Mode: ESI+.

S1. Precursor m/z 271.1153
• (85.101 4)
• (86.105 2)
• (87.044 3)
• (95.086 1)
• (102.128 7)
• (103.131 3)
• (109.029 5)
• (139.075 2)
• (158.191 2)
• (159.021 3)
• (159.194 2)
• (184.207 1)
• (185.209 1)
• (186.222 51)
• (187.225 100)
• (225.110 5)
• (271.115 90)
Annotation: Tentative composition C11H20NaO6+. Another ion of the same compound would help confirm this. Retention 579 s.

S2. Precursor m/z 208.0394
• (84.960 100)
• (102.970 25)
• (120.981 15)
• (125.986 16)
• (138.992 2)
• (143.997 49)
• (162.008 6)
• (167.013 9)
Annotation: Likely calcium adduct ion: CaC7H10N3O2+. Confidence 0.80. Retention 579 s.

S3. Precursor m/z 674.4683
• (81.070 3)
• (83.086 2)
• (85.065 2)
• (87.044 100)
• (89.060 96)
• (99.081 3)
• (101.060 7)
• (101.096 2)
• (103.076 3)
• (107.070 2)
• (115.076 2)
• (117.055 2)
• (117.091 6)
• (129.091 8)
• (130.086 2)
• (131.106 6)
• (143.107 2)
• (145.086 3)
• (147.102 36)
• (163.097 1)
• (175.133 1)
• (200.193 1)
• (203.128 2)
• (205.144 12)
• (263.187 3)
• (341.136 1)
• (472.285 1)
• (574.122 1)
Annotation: Tentative composition C32H68NO13+. Confidence 0.51. Retention 578 s.
Assigned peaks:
87.044 C4H7O2+
89.060 C4H9O2+
101.060 C5H9O2+
117.091 C6H13O2+
129.091 C7H13O2+
131.106 C7H15O2+
147.102 C7H15O3+
205.144 C10H21O4+

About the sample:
Acquired on: Q Exactive
Study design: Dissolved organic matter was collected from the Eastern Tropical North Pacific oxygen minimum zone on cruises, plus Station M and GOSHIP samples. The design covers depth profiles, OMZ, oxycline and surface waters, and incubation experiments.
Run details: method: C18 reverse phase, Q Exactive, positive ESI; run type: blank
Project: Lab ETNP 2017 and 2018
Accession: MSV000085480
